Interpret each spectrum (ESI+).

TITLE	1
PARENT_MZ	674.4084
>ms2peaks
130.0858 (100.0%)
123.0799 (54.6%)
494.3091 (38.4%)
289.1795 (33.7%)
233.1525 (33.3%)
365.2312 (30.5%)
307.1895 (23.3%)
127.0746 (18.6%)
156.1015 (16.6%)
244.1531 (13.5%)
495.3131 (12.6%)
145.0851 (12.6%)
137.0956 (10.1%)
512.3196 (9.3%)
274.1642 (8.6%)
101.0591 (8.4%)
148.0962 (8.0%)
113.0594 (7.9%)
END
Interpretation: Candidate ion formulas, none certain: C34H60NO12+ 0.11. Retention time: 4.6 min.

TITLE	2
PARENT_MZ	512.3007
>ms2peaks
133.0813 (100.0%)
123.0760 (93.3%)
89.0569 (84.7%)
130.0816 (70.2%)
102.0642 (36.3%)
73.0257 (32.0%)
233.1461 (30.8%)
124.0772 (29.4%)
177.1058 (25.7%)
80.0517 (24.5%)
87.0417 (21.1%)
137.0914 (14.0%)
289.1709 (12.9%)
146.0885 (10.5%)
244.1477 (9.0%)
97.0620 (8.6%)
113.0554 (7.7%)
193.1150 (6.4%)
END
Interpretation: Low-mass fragments fit 102.0642 C3H8N3O+. Retention time: 4.7 min.

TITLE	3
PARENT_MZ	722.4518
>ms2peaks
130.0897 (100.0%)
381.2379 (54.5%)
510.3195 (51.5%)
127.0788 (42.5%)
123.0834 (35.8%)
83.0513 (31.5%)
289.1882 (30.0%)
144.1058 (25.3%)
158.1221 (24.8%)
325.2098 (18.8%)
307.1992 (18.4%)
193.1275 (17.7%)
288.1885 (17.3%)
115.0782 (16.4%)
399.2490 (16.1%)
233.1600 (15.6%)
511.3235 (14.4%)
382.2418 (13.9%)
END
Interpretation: Best ion formula, uncertain: C32H68NO16+. Another ion of the same compound would help confirm this. Some main peaks are unassigned, so the spectrum may be mixed. Retention time: 4.1 min.

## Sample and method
Sample origin: Homo sapiens
Acquired on: maXis
Study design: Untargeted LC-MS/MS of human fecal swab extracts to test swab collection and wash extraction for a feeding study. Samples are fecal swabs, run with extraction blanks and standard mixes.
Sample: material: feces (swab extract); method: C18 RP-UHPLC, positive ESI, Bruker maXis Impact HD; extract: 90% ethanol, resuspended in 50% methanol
Study: feeding study
Keywords: human, fecal, swab wash test
